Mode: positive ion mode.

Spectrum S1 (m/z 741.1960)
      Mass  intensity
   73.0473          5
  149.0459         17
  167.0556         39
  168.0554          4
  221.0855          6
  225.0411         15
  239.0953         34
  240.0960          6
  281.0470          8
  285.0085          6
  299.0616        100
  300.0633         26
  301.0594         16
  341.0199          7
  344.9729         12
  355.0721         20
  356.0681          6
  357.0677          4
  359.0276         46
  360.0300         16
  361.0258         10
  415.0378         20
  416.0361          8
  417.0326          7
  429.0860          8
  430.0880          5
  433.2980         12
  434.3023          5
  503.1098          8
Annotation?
Reads as siloxane background ion. Eluted at 601 s.

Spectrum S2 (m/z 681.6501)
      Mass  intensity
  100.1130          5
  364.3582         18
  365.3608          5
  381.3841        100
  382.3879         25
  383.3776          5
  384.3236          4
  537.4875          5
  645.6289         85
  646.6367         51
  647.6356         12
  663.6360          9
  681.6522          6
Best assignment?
Tentatively CCCCCCC(O)CCCCCCCCCCC(=O)NCCCCCCNC(=O)CCCCCCCCCCC(O)CCCCCC or a related isomer (C42H84N2O4, [M+H]+). Class: Fatty Acyls. Eluted at 547 s.
Chance of each structure for C42H84N2O4 [M+H]+: CCCCCCC(O)CCCCCCCCCCC(=O)NCCCCCCNC(=O)CCCCCCCCCCC(O)CCCCCC 0.51; CCCCCCCCC(O)CCCCCCCCC(=O)NCCCCCCNC(=O)CCCCCCCCC(O)CCCCCCCC 0.04; not listed 0.45
Fragment ions: 681.6522 C42H85N2O4+ precursor; 663.6360 C42H83N2O3+; 645.6289 C42H81N2O2+; 537.4875 C34H65O4+; 381.3841 C24H49N2O+; 364.3582 C24H46NO+

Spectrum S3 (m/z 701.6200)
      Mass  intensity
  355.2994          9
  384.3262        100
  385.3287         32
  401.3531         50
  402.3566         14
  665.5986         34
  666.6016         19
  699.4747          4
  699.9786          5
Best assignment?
Tentative composition C44H81N2O4+. Class: Fatty Acyls. Eluted at 545 s.
Chance of each structure for C44H80N2O4 [M+H]+: CCCCCCC(O)CCCCCCCCCCC(=O)NCc1cccc(CNC(=O)CCCCCCCCCCC(O)CCCCCC)c1 0.28; CCCCCCC(O)CCCCCCCCCCC(=O)NCc1ccc(CNC(=O)CCCCCCCCCCC(O)CCCCCC)cc1 0.17; CCCCCCCC(O)CCCCCCCCCC(=O)NCc1cccc(CNC(=O)CCCCCCCCCC(O)CCCCCCC)c1 0.03; not listed 0.52
Fragment ions: 666.6016 C44H78N2O2+•; 665.5986 C44H77N2O2+; 401.3531 C26H45N2O+; 384.3262 C26H42NO+; 355.2994 C25H39O+

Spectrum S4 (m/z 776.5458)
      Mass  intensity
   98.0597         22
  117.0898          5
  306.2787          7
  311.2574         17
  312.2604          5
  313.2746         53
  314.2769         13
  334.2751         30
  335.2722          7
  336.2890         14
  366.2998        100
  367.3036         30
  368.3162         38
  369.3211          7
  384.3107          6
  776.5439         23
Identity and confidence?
Tentatively CCCCCCCCCC=CCCCCCCCC(=O)NC(COP(=O)(O)OCC(O)COC(=O)CCCCCCCCCCCCCCC)C(=O)O or a related isomer (C41H78NO10P, [M+H]+). Eluted at 577 s.
Chance of each structure for C41H78NO10P [M+H]+: CCCCCCCCCC=CCCCCCCCC(=O)NC(COP(=O)(O)OCC(O)COC(=O)CCCCCCCCCCCCCCC)C(=O)O 0.55; not listed 0.45
Fragment ions: 776.5439 C41H79NO10P+ precursor; 384.3107 C22H42NO4+; 368.3162 C22H42NO3+; 366.2998 C22H40NO3+; 336.2890 C21H38NO2+; 334.2751 C21H36NO2+; 313.2746 C19H37O3+; 311.2574 C19H35O3+; 306.2787 C20H36NO+; 98.0597 C5H8NO+

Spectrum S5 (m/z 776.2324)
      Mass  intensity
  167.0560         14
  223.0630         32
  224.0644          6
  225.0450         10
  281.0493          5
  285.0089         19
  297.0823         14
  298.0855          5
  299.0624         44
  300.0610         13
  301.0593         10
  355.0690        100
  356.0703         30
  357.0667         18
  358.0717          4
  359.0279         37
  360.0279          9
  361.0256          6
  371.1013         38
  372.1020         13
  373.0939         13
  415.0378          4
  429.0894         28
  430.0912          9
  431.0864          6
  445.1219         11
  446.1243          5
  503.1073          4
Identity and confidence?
Reads as siloxane background ion. Eluted at 602 s.

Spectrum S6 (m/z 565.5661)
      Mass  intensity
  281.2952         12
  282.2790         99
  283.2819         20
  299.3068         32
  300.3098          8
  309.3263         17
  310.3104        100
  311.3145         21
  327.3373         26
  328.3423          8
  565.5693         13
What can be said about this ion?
[M+H]+ of C36H72N2O2; probably N-[2-(hexadecanoylamino)ethyl]octadecanamide, CCCCCCCCCCCCCCCCCC(=O)NCCNC(=O)CCCCCCCCCCCCCCC or a near isomer. Class: Fatty Acyls. Eluted at 561 s.
Chance of each structure for C36H72N2O2 [M+H]+: N-[2-(hexadecanoylamino)ethyl]octadecanamide, CCCCCCCCCCCCCCCCCC(=O)NCCNC(=O)CCCCCCCCCCCCCCC 0.73; not listed 0.27
Fragment ions: 565.5693 C36H73N2O2+ precursor; 327.3373 C20H43N2O+; 310.3104 C20H40NO+; 309.3263 C20H41N2+; 299.3068 C18H39N2O+; 282.2790 C18H36NO+; 281.2952 C18H37N2+

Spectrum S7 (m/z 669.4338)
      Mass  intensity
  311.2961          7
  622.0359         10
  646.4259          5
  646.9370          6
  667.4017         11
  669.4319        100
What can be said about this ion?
Tentative composition C40H61O8+. A better scan would help confirm this. Eluted at 559 s.

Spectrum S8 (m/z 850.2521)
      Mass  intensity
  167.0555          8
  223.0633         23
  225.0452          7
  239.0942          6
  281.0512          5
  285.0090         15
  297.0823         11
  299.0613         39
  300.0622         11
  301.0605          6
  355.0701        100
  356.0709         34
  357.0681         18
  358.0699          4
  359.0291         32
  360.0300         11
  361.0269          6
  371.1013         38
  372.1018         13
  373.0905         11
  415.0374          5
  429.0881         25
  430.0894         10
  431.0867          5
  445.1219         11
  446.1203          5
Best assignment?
Reads as siloxane background ion. Eluted at 628 s.

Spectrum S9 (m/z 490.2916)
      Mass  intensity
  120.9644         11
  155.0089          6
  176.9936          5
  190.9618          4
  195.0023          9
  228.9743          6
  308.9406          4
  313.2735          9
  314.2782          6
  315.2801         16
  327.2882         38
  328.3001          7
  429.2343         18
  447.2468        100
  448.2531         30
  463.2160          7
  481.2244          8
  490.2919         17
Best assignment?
Tentatively the lipid LPE 17:0 (C22H46NO7P, [M+Na]+). Eluted at 401 s.
Fragment ions: 490.2919 C22H46NNaO7P+ precursor; 447.2468 C20H41NaO7P+; 429.2343 C20H39NaO6P+; 327.2882 C20H39O3+; 313.2735 C19H37O3+; 195.0023 C3H9NaO6P+

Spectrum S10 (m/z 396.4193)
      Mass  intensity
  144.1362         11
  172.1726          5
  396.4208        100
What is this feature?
Tentative composition C26H54NO+. A better scan would help confirm this. Eluted at 621 s.

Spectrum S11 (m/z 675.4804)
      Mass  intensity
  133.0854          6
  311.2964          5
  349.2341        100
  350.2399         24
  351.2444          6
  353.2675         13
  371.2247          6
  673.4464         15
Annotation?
Tentative composition C38H68NaO8+. Eluted at 482 s.
Fragment ions: 349.2341 C19H34NaO4+

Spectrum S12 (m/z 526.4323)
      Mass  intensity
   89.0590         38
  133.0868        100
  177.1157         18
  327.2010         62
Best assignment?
Tentative composition C27H60NO8+. This spectrum alone may not be enough to confirm it. Eluted at 457 s.

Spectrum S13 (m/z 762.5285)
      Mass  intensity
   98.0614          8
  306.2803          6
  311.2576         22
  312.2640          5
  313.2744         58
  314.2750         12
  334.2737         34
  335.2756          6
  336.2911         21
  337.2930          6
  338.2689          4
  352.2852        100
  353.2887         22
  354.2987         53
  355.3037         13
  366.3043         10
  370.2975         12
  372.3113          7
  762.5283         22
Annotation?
Tentatively CCCCCCCCC=CCCCCCCCC(=O)NC(COP(=O)(O)OCC(O)COC(=O)CCCCCCCCCCCCCCC)C(=O)O or a related isomer (C40H76NO10P, [M+H]+). Class: Glycerophospholipids. Eluted at 545 s.
Chance of each structure for C40H76NO10P [M+H]+: CCCCCCCCC=CCCCCCCCC(=O)NC(COP(=O)(O)OCC(O)COC(=O)CCCCCCCCCCCCCCC)C(=O)O 0.57; not listed 0.43
Fragment ions: 762.5283 C40H77NO10P+ precursor; 372.3113 C21H42NO4+; 354.2987 C21H40NO3+; 352.2852 C21H38NO3+; 338.2689 C20H36NO3+; 336.2911 C21H38NO2+; 334.2737 C21H36NO2+; 313.2744 C19H37O3+; 311.2576 C19H35O3+; 306.2803 C20H36NO+

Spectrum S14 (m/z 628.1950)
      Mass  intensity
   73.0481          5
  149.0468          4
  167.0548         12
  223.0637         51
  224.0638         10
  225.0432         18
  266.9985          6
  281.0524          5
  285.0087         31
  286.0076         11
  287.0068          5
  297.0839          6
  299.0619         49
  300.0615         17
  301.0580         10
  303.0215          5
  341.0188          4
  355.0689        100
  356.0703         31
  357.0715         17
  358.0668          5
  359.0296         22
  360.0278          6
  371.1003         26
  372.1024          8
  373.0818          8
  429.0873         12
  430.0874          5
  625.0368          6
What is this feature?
Reads as siloxane background ion. Eluted at 543 s.

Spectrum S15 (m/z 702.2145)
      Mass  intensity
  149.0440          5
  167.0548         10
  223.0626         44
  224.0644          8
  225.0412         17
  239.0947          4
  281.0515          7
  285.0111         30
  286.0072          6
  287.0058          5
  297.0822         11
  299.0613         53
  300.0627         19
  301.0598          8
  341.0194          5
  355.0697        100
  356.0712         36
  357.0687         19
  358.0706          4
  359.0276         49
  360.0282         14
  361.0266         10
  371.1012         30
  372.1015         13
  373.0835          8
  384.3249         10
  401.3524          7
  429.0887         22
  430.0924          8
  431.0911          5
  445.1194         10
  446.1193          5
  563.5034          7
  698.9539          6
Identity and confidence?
Reads as siloxane background ion. Eluted at 572 s.

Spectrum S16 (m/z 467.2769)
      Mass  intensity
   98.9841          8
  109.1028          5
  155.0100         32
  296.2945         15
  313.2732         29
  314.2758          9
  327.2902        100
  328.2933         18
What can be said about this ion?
Tentatively the lipid LPG 16:0 (C22H45O9P, [M+H-H2O]+). Eluted at 406 s.
Fragment ions: 327.2902 C20H39O3+; 313.2732 C19H37O3+; 155.0100 C3H8O5P+; 98.9841 H4O4P+

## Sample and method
Sample origin: Leptospira
Mass spectrometer: maXis
Run details: method: C18 LC-MS/MS positive mode, maXis; medium: medium with vitamin B12; strain: V10
Project: Leptospira-media-test
